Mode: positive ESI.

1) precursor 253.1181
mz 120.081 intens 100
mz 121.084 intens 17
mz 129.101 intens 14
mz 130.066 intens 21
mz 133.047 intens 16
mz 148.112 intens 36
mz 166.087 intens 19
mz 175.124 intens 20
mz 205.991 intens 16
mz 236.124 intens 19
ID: Best ion formula, uncertain: C12H17N2O4+. RT = 51 s

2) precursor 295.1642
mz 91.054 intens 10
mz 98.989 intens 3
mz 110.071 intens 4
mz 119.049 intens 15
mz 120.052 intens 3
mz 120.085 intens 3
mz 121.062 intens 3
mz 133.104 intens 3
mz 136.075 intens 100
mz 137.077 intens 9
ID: C15H23N2O4+; most likely C15H22N2O4 as [M+H]+. No structure assigned. A better scan would help confirm this. RT = 138 s

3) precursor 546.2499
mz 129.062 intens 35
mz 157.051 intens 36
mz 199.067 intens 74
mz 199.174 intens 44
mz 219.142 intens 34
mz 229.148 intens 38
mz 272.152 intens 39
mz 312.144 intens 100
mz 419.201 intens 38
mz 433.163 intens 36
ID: Formula: undetermined. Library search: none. RT = 225 s

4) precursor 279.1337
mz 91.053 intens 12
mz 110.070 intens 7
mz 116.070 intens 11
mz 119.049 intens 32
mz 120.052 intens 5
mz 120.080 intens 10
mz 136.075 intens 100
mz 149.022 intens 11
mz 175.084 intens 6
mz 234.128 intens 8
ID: Best ion formula, uncertain: C14H19N2O4+. Class: Carboxylic acids and derivatives. RT = 47 s

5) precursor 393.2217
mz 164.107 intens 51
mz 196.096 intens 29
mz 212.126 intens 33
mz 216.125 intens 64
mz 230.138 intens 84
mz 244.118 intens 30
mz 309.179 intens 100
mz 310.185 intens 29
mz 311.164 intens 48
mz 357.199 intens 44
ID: Neutral losses: 2 H2O to 357.199. By mass alone: 164.107 C10H14NO+. Ranked ion formulas (unconfirmed): C17H33N2O8+, score 0.15. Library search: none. RT = 45 s

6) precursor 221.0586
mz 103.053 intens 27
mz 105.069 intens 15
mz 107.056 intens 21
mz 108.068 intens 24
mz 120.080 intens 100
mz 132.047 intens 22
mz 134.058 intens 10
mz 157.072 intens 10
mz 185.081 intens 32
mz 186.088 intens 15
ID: Neutral losses: HCl to 185.081. Best ion formula, uncertain: C10H10ClN4+. RT = 39 s

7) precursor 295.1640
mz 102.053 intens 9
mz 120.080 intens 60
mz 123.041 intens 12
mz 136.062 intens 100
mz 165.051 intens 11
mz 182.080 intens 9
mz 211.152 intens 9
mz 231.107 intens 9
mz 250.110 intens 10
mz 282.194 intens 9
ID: Best ion formula, uncertain: C15H23N2O4+. A better scan would help confirm this. RT = 72 s

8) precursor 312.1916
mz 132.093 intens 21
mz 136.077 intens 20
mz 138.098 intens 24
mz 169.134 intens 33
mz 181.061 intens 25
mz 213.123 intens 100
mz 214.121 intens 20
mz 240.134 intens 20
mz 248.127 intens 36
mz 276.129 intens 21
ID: Tentatively Val-pro-pro, CC(C)C(N)C(=O)N1CCCC1C(=O)N1CCCC1C(=O)O or a related isomer (C15H25N3O4, [M+H]+). A better scan would help confirm this. RT = 49 s.
Possible structures for C15H25N3O4 [M+H]+ (probability): Val-pro-pro, CC(C)C(N)C(=O)N1CCCC1C(=O)N1CCCC1C(=O)O, p=59% | not listed, p=41%

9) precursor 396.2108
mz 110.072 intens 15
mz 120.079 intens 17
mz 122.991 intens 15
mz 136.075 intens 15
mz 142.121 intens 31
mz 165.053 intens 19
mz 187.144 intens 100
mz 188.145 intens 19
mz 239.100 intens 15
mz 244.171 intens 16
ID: Formula: undetermined. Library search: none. RT = 166 s

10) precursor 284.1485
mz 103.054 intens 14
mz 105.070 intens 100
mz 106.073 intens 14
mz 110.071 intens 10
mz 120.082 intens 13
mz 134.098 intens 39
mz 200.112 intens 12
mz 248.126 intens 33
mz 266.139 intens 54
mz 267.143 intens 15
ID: Neutral losses: 2 H2O to 248.126. C14H22NO5+; most likely C14H21NO5 as [M+H]+. No structure assigned. A better scan would help confirm this. RT = 47 s.
Possible structures for C14H21NO5 [M+H]+ (probability): 3,4,5,6-tetrahydroxy-2-(2-phenylethylamino)hexanal, O=CC(NCCc1ccccc1)C(O)C(O)C(O)CO, p=36% | OCC1OC(O)C(NCCc2ccccc2)C(O)C1O (in silico), p=6% | OCC1C(O)C(O)C(O)C(O)N1CCc1ccccc1, p=3% | not listed, p=55%

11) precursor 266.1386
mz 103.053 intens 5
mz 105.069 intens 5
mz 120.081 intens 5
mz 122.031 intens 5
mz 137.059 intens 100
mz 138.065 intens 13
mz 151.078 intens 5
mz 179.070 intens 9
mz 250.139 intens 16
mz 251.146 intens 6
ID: Best ion formula, uncertain: C14H20NO4+. RT = 49 s

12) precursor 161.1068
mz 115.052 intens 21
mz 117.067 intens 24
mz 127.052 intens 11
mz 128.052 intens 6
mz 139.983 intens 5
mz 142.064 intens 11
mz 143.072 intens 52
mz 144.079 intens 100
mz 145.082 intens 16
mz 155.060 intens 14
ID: Neutral losses: NH3 to 144.079. Likely Tryptamine, NCCc1c[nH]c2ccccc12 (C10H12N2, [M+H]+). Class: Indoles and derivatives. RT = 75 s.
Possible structures for C10H12N2 [M+H]+ (probability): Tryptamine, NCCc1c[nH]c2ccccc12, p=81% | not listed, p=19%

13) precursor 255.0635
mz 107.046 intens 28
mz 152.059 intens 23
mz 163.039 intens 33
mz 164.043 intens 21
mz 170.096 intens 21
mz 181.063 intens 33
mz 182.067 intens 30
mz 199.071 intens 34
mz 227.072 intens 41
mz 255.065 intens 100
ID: Neutral losses: C2H2O3 to 181.063. Best ion formula, uncertain: C15H11O4+. Much of the strong signal is not assigned to this ion. RT = 302 s

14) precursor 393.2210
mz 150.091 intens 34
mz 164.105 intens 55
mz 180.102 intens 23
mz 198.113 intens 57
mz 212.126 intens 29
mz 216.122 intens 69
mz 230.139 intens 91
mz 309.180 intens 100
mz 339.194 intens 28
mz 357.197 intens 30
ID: Neutral losses: 2 H2O to 357.197. C17H33N2O8+; most likely C17H32N2O8 as [M+H]+. No structure assigned. Class: Carboxylic acids and derivatives. A better scan would help confirm this. RT = 69 s

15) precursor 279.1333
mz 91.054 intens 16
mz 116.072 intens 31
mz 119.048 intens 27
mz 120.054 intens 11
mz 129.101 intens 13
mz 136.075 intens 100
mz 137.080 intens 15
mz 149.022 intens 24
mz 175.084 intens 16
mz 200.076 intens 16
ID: Likely tyrosyl-proline, NC(Cc1ccc(O)cc1)C(=O)N1CCCC1C(=O)O or a close isomer (C14H18N2O4, [M+H]+). Class: Carboxylic acids and derivatives. A better scan would help confirm this. RT = 49 s.
Possible structures for C14H18N2O4 [M+H]+ (probability): tyrosyl-proline, NC(Cc1ccc(O)cc1)C(=O)N1CCCC1C(=O)O, p=85% | not listed, p=15%

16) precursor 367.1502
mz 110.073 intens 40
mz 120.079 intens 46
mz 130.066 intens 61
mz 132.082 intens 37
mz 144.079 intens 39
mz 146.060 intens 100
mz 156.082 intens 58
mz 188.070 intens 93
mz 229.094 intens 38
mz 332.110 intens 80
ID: Neutral losses: H2O + NH3 to 332.110. Tentatively 1-beta-D-Glucopyranosyl-L-tryptophan, NC(Cc1cn(C2OC(CO)C(O)C(O)C2O)c2ccccc12)C(=O)O (C17H22N2O7, [M+H]+). RT = 57 s.
Possible structures for C17H22N2O7 [M+H]+ (probability): 1-beta-D-Glucopyranosyl-L-tryptophan, NC(Cc1cn(C2OC(CO)C(O)C(O)C2O)c2ccccc12)C(=O)O, p=55% | Tryptophan 2-C-mannoside, NC(Cc1c(C2OC(CO)C(O)C(O)C2O)[nH]c2ccccc12)C(=O)O, p=8% | NC(Cc1c[nH]c2ccccc12)C(=O)OC1C(O)OC(CO)C(O)C1O, p=6% | NC(Cc1c[nH]c2ccccc12)C(=O)OCC1OC(O)C(O)C(O)C1O, p=5% | not listed, p=26%

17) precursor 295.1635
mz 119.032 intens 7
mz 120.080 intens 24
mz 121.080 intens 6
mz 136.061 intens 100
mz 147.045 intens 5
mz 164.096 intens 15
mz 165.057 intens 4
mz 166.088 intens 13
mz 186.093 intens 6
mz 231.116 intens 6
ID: Best ion formula, uncertain: C15H23N2O4+. A better scan would help confirm this. RT = 65 s

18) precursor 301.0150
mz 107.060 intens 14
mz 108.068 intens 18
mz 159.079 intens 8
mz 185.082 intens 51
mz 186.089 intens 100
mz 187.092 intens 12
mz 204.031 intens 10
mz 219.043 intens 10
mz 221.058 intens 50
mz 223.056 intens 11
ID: Neutral losses: SO3 to 221.058. Ranked ion formulas (unconfirmed): C10H10ClN4O3S+, score 0.17. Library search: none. RT = 44 s

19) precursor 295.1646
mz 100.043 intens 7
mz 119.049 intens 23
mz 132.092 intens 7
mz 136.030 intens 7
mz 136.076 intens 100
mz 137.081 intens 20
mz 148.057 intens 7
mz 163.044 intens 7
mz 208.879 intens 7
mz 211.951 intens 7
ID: C15H23N2O4+; most likely C15H22N2O4 as [M+H]+. No structure assigned. RT = 127 s

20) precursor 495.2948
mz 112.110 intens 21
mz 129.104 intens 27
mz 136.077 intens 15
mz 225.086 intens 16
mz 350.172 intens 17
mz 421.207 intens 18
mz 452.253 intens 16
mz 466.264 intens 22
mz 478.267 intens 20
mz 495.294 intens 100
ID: Neutral losses: NH3 to 478.267. C28H39N4O4+; most likely C28H38N4O4 as [M+H]+. No structure assigned. A better scan would help confirm this. RT = 185 s

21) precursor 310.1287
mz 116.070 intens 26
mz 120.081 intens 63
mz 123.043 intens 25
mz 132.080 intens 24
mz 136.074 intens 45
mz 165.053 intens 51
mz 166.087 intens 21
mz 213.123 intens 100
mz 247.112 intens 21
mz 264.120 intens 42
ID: C15H20NO6+; most likely C15H19NO6 as [M+H]+. No structure assigned. RT = 33 s

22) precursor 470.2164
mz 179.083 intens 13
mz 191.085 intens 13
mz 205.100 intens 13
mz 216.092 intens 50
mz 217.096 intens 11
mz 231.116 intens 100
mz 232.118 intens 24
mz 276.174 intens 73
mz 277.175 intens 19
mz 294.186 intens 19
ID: Neutral losses: C6H8O6 to 294.186. C26H32NO7+; most likely C26H31NO7 as [M+H]+. No structure assigned. RT = 237 s.
Possible structures for C26H31NO7 [M+H]+ (probability): CN(C)CCC=C1c2ccccc2CC(OC2OC(C(=O)O)C(O)C(O)C2O)c2ccccc21 (in silico), p=18% | C[N+](C)(CCC=C1c2ccccc2CC(O)c2ccccc21)C1OC(C(=O)[O-])C(O)C(O)C1O, p=9% | not listed, p=73%

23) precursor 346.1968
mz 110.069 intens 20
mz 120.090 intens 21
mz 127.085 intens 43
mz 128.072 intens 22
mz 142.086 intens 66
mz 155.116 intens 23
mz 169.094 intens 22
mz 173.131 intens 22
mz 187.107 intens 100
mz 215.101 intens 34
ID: By mass alone: 142.086 C7H12NO2+. Ranked ion formulas (unconfirmed): C15H28N3O6+, score 0.13. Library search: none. RT = 158 s

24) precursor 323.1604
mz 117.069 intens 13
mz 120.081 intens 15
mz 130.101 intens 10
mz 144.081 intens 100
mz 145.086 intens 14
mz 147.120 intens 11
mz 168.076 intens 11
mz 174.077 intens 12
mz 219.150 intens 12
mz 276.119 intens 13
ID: Neutral losses: C8H13NO5 to 120.081. By mass alone: 144.081 C10H10N+, 120.081 C8H10N+, 117.069 C9H9+. Formula: undetermined. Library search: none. RT = 73 s

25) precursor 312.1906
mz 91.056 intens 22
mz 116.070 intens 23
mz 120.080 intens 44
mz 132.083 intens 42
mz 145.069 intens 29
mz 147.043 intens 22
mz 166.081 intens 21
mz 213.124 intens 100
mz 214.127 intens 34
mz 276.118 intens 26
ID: Ion formula C15H26N3O4+; adduct and structure open. A better scan would help confirm this. RT = 54 s

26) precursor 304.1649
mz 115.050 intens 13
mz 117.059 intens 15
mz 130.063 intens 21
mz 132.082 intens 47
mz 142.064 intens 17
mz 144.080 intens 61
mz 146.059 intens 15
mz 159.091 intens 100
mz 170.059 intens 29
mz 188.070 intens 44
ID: Tentatively tryptophylvaline, CC(C)C(NC(=O)C(N)Cc1c[nH]c2ccccc12)C(=O)O or a related isomer (C16H21N3O3, [M+H]+). RT = 169 s.
Possible structures for C16H21N3O3 [M+H]+ (probability): tryptophylvaline, CC(C)C(NC(=O)C(N)Cc1c[nH]c2ccccc12)C(=O)O, p=68% | not listed, p=32%

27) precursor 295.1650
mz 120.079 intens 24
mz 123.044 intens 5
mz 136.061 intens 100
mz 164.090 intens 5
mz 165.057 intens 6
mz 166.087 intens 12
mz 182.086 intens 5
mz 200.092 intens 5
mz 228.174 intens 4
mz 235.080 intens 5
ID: C15H23N2O4+; most likely C15H22N2O4 as [M+H]+. No structure assigned. A better scan would help confirm this. RT = 67 s

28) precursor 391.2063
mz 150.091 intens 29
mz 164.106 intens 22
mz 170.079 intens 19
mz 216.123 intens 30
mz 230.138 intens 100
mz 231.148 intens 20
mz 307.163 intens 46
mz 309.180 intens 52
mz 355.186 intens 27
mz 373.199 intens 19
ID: Neutral losses: 2 H2O to 355.186. C17H31N2O8+; most likely C17H30N2O8 as [M+H]+. No structure assigned. Class: Carboxylic acids and derivatives. RT = 82 s.
Possible structures for C17H30N2O8 [M+H]+ (probability): CC(C)CC(NCC(=O)C(O)C(O)C(O)CO)C(=O)N1CCCC1C(=O)O (in silico), p=12% | CCC(C)C(NCC(=O)C(O)C(O)C(O)CO)C(=O)N1CCCC1C(=O)O (in silico), p=4% | not listed, p=84%

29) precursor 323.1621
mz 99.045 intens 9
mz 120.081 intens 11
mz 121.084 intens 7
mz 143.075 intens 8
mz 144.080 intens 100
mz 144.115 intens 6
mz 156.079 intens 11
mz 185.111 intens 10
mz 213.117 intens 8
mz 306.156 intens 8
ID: By mass alone: 144.080 C10H10N+, 120.081 C8H10N+. Formula: undetermined. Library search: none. RT = 75 s

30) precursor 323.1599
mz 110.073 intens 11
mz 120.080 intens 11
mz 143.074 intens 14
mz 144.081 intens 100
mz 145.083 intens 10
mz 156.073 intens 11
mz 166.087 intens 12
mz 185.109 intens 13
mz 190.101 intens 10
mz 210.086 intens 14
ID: Neutral losses: C8H13NO5 to 120.080. By mass alone: 144.081 C10H10N+, 120.080 C8H10N+. Formula: undetermined. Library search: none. RT = 87 s

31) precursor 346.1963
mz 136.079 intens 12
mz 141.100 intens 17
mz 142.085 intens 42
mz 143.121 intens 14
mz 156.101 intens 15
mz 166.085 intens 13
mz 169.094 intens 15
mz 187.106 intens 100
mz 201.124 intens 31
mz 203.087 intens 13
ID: Ranked ion formulas (unconfirmed): C15H28N3O6+, score 0.11. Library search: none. RT = 160 s

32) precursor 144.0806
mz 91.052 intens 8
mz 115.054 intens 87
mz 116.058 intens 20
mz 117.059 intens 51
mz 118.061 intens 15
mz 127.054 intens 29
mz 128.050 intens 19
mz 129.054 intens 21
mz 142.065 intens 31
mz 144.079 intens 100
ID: Neutral losses: NH3 to 127.054. Ion formula C10H10N+; adduct and structure open. May be an in-source fragment. RT = 82 s

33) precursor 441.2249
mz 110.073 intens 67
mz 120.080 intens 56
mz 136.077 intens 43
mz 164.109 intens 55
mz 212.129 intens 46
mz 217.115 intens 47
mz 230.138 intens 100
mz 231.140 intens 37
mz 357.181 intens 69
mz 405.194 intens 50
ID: By mass alone: 120.080 C8H10N+. Formula: undetermined. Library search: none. RT = 186 s

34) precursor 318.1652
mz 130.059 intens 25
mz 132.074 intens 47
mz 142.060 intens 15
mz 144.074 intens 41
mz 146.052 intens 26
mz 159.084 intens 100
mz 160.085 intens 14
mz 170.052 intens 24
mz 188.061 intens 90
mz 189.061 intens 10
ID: By mass alone: 142.060 C5H8N3O2+. Formula: undetermined. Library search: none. RT = 221 s

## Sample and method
Organism or sample type: Homo sapiens
MS platform: maXis
Preparation in this study: C18 reversed-phase LC-MS/MS, positive polarity, maXis instrument.
Method: C18 LC-MS/MS, positive mode, maXis
Material: stool
Clinical group: inflammatory bowel disease
Data set: IBD Biobank Stool Samples - C18-LC-MS/MS Positive Polarity
